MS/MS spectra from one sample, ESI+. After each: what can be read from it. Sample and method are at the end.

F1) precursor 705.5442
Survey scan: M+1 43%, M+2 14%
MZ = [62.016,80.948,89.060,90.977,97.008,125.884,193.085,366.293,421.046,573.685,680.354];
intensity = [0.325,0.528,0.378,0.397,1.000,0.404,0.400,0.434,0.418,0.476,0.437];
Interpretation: Composition C41H78KO6+; not identified further. Another ion of the same compound would help confirm this. Much of the strong signal is not assigned to this ion. Elutes at 16.5 min. Collision energy 27.5.

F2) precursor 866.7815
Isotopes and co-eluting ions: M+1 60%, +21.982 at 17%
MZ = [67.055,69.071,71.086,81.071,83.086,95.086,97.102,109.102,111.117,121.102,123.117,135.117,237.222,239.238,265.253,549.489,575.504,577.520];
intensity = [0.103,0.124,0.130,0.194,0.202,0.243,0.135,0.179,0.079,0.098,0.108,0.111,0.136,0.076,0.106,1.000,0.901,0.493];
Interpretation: Ion formula probably C53H104NO7+. Elutes at 16.5 min. Collision energy 27.5.
Peak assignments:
577.520 C37H69O4+
549.489 C35H65O4+
265.253 C18H33O+
239.238 C16H31O+
237.222 C16H29O+
135.117 C10H15+
123.117 C9H15+
121.102 C9H13+
111.117 C8H15+
109.102 C8H13+
97.102 C7H13+
95.086 C7H11+
83.086 C6H11+
81.071 C6H9+
71.086 C5H11+
69.071 C5H9+
67.055 C5H7+

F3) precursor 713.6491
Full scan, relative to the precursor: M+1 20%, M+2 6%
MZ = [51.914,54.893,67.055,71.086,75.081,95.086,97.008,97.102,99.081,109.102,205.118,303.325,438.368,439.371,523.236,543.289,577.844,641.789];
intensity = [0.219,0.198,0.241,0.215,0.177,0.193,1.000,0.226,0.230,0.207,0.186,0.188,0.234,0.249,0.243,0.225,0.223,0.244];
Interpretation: Small ions: 109.102 C8H13+, 99.081 C6H11O+, 97.102 C7H13+, 95.086 C7H11+, 67.055 C5H7+. No formula scored well. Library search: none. Elutes at 16.5 min. Collision energy 27.5.

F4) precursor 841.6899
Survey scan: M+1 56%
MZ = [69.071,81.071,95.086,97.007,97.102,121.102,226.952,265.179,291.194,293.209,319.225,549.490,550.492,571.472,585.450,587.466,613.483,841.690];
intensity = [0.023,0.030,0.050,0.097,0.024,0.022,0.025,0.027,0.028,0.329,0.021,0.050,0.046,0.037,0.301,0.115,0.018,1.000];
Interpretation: Ion formula probably C51H94NaO7+. Elutes at 16.5 min. Collision energy 27.5.
Peak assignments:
841.690 precursor
613.483 C37H66NaO5+
587.466 C35H64NaO5+
585.450 C35H62NaO5+
571.472 C35H64NaO4+
549.490 C35H65O4+
319.225 C18H32NaO3+
293.209 C16H30NaO3+
291.194 C16H28NaO3+
265.179 C14H26NaO3+
121.102 C9H13+
97.102 C7H13+
95.086 C7H11+
81.071 C6H9+
69.071 C5H9+

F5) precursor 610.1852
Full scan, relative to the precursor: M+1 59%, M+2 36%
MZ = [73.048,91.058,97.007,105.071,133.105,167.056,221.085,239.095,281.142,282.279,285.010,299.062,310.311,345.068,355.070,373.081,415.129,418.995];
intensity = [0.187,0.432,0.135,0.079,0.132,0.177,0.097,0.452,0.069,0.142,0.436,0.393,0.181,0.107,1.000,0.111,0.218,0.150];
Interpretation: Likely siloxane background ion. Elutes at 16.5 min. Collision energy 27.5.

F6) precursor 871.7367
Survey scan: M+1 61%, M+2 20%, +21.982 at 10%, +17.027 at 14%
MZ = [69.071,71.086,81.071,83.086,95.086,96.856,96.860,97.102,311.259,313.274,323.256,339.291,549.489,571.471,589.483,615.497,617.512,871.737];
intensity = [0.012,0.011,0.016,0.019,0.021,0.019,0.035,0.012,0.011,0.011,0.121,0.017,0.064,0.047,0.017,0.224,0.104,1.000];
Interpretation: C53H100NaO7+; most likely C53H100O7 as [M+Na]+. No structure assigned. Likely class: Glycerolipids. Elutes at 16.5 min. Collision energy 27.5.
Peak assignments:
871.737 precursor
617.512 C37H70NaO5+
615.497 C37H68NaO5+
571.471 C35H64NaO4+
339.291 C21H39O3+
323.256 C18H36NaO3+
313.274 C19H37O3+
311.259 C19H35O3+
97.102 C7H13+
95.086 C7H11+
83.086 C6H11+
81.071 C6H9+
71.086 C5H11+
69.071 C5H9+

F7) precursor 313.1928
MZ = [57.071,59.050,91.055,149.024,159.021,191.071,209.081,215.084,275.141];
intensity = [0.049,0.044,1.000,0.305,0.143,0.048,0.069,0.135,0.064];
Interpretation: Small ions: 91.055 C7H7+. Ranked ion formulas (unconfirmed): C17H30O3P+ (60% of fragment height). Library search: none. The spectrum may be mixed. Elutes at 16.5 min. Collision energy 27.5.

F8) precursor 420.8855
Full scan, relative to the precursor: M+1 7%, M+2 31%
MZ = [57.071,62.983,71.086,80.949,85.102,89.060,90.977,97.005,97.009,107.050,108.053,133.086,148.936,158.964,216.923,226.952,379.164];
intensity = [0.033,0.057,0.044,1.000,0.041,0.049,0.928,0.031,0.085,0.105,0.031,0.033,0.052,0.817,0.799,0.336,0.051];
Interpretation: Likely inorganic or metal-containing ion. Elutes at 16.6 min. Collision energy 27.5.

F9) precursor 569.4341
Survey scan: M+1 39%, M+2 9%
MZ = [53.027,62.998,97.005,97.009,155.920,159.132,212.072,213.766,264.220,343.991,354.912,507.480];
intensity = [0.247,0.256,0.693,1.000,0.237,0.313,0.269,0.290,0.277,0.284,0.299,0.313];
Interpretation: Composition C35H62KO3+; not identified further. Another ion of the same compound would help confirm this. Much of the strong signal is not assigned to this ion. Elutes at 16.6 min. Collision energy 27.5.

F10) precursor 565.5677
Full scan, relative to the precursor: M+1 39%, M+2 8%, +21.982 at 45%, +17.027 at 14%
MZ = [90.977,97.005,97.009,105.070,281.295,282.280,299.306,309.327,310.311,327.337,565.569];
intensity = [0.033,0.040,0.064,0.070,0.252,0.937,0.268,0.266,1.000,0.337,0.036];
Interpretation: [M+H]+ of C36H72N2O2; probably N-[2-(hexadecanoylamino)ethyl]octadecanamide, CCCCCCCCCCCCCCCCCC(=O)NCCNC(=O)CCCCCCCCCCCCCCC or a near isomer. Likely class: Fatty Acyls. Elutes at 16.6 min. Collision energy 27.5.
Candidates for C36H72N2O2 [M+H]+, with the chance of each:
N-[2-(hexadecanoylamino)ethyl]octadecanamide, CCCCCCCCCCCCCCCCCC(=O)NCCNC(=O)CCCCCCCCCCCCCCC: 73%
something else: 27%
Peak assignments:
565.569 precursor
327.337 C20H43N2O+
310.311 C20H40NO+
309.327 C20H41N2+
299.306 C18H39N2O+
282.280 C18H36NO+
281.295 C18H37N2+
105.070 C8H9+

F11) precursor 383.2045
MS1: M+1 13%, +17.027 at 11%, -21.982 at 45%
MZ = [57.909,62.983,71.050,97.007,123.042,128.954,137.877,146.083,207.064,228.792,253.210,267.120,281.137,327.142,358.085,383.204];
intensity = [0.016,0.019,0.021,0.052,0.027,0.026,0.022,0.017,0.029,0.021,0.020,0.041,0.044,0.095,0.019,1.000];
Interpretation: Tentatively Tributyl citrate, CCCCOC(=O)CC(O)(CC(=O)OCCCC)C(=O)OCCCC (C18H32O7, [M+Na]+). Likely class: Carboxylic acids and derivatives. Elutes at 16.6 min. Collision energy 27.5.
Candidates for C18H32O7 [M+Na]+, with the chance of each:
Tributyl citrate, CCCCOC(=O)CC(O)(CC(=O)OCCCC)C(=O)OCCCC: 59%
tris(2-methylpropyl) 2-hydroxypropane-1,2,3-tricarboxylate, CC(C)COC(=O)CC(O)(CC(=O)OCC(C)C)C(=O)OCC(C)C: 5%
something else: 36%
Peak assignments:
383.204 precursor
327.142 C14H24NaO7+
281.137 C13H22NaO5+
267.120 C12H20NaO5+
207.064 C9H12NaO4+
123.042 C5H8NaO2+
71.050 C4H7O+

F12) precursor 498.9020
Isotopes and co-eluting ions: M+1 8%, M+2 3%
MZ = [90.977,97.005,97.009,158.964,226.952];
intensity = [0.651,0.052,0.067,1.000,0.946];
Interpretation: Reads as salt cluster ion (C7H3O10F6Na6+). Elutes at 16.6 min. Collision energy 27.5.

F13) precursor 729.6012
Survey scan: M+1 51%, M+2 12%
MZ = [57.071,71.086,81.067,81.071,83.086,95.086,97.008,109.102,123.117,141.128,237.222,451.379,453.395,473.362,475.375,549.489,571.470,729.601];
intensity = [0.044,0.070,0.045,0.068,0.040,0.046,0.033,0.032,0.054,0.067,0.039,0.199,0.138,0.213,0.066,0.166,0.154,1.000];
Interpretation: Ion formula probably C44H82NaO6+. Elutes at 16.7 min. Collision energy 27.5.
Peak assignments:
729.601 precursor
571.470 C35H64NaO4+
473.362 C28H50NaO4+
453.395 C28H53O4+
451.379 C28H51O4+
237.222 C16H29O+
141.128 C9H17O+
123.117 C9H15+
109.102 C8H13+
95.086 C7H11+
83.086 C6H11+
81.071 C6H9+
71.086 C5H11+
57.071 C4H9+

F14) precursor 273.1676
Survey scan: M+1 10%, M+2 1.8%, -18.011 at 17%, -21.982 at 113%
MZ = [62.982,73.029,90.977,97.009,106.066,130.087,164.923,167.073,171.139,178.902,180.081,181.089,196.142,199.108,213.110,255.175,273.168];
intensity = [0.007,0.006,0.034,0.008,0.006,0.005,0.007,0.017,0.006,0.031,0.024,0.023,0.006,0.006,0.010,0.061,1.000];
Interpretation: Composition C12H26NaO5+; not identified further. Another ion of the same compound would help confirm this. Elutes at 16.7 min. Collision energy 27.5.

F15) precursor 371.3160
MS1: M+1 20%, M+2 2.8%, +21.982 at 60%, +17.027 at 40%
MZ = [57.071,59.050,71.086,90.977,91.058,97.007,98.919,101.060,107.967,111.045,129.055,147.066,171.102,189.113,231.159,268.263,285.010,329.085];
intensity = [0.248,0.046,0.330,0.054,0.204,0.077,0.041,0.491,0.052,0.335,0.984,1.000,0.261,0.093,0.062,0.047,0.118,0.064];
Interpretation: Likely Di(2-ethylhexyl) adipate, CCCCC(CC)COC(=O)CCCCC(=O)OCC(CC)CCCC (C22H42O4, [M+H]+). Likely class: Fatty Acyls. Elutes at 16.7 min. Collision energy 27.5.
Candidates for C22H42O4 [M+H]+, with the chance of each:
Di(2-ethylhexyl) adipate, CCCCC(CC)COC(=O)CCCCC(=O)OCC(CC)CCCC: 85%
something else: 15%
Peak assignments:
231.159 C12H23O4+
189.113 C9H17O4+
171.102 C9H15O3+
147.066 C6H11O4+
129.055 C6H9O3+
111.045 C6H7O2+
101.060 C5H9O2+
71.086 C5H11+
59.050 C3H7O+
57.071 C4H9+ (*CCCC)

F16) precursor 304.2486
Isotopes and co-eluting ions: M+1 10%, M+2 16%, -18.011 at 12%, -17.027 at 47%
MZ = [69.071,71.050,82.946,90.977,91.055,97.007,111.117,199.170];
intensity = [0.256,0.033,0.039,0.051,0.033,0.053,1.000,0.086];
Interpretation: Likely 2,2,4-Trimethyl-1,3-pentadienol diisobutyrate, CC(C)C(=O)OCC(C)(C)C(OC(=O)C(C)C)C(C)C (C16H30O4, [M+NH4]+). Likely class: Carboxylic acids and derivatives. Elutes at 16.7 min. Collision energy 27.5.
Candidates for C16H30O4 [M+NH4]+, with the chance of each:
2,2,4-Trimethyl-1,3-pentadienol diisobutyrate, CC(C)C(=O)OCC(C)(C)C(OC(=O)C(C)C)C(C)C: 87%
(3-butanoyloxy-2,2,4-trimethylpentyl) butanoate, CCCC(=O)OCC(C)(C)C(OC(=O)CCC)C(C)C: 4%
something else: 9%
Peak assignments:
199.170 C12H23O2+
111.117 C8H15+
69.071 C5H9+

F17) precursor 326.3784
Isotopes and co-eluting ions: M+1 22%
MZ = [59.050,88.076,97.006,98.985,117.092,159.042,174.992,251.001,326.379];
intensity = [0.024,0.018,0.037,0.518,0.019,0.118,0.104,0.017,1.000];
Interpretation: Ion formula probably C22H48N+. Elutes at 16.7 min. Collision energy 27.5.

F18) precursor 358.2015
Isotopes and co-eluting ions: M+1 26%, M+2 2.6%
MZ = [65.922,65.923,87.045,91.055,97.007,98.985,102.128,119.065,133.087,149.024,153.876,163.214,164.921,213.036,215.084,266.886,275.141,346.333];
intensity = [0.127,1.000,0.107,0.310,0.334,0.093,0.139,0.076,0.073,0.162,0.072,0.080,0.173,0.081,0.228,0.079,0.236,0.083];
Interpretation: Ion formula probably C21H28NO4+. This scan alone may not settle the call. Much of the strong signal is not assigned to this ion. Elutes at 16.7 min. Collision energy 27.5.

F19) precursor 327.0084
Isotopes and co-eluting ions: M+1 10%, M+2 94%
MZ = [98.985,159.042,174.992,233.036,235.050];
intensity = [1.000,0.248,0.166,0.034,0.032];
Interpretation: Ion formula probably C9H19Cl3O4P+. Elutes at 16.7 min. Collision energy 27.5.

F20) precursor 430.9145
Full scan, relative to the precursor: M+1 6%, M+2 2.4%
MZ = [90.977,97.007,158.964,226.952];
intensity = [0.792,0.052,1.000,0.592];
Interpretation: Reads as salt cluster ion (C6H6O12Na7+). Elutes at 16.7 min. Collision energy 27.5.

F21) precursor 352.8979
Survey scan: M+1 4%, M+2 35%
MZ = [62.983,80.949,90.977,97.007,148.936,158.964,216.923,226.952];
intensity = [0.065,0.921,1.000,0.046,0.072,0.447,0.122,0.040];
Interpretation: Likely inorganic or metal-containing ion. Elutes at 16.7 min. Collision energy 27.5.

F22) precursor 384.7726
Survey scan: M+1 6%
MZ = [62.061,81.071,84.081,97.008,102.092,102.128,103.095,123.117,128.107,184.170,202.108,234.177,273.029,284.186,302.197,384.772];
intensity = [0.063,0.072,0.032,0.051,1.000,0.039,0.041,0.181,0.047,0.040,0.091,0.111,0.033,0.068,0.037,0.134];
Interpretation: Small ions: 123.117 C9H15+, 102.092 C5H12NO+, 81.071 C6H9+. No formula scored well. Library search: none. Elutes at 16.7 min. Collision energy 27.5.

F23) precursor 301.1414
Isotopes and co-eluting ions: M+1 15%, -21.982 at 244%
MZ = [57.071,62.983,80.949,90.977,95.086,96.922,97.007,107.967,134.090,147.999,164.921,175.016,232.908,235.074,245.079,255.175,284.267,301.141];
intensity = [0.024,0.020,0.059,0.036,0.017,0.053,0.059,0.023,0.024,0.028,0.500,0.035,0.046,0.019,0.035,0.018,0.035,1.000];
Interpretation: Composition C16H22NaO4+; not identified further. Another ion of the same compound would help confirm this. Elutes at 16.7 min. Collision energy 27.5.

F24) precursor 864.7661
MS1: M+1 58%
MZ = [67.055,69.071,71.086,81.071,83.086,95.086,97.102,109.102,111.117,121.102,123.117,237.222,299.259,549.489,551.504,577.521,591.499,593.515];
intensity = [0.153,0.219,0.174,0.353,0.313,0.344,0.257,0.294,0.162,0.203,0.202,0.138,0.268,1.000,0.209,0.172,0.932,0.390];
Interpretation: Ion formula probably C53H102NO7+. Elutes at 16.7 min. Collision energy 27.5.
Peak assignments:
593.515 C37H69O5+
591.499 C37H67O5+
577.521 C37H69O4+
551.504 C35H67O4+
549.489 C35H65O4+
299.259 C18H35O3+
237.222 C16H29O+
123.117 C9H15+
121.102 C9H13+
111.117 C8H15+
109.102 C8H13+
97.102 C7H13+
95.086 C7H11+
83.086 C6H11+
81.071 C6H9+
71.086 C5H11+
69.071 C5H9+
67.055 C5H7+

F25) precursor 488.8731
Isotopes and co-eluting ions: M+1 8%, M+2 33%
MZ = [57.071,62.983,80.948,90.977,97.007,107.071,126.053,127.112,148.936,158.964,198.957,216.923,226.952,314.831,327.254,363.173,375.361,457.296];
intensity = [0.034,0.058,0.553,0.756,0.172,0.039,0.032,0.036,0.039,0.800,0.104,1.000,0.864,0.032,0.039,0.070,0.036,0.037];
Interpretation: Likely inorganic or metal-containing ion. Elutes at 16.8 min. Collision energy 27.5.

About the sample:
Source: Homo sapiens
Acquired on: Thermo Q Exactive Orbitrap
Strain: TERT-hWA
Material: Adipocyte spheroids
Extract: hexane phase
Method: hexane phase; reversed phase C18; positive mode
Treatment: adipogenic differentiation cocktail
Time: day 19
Project: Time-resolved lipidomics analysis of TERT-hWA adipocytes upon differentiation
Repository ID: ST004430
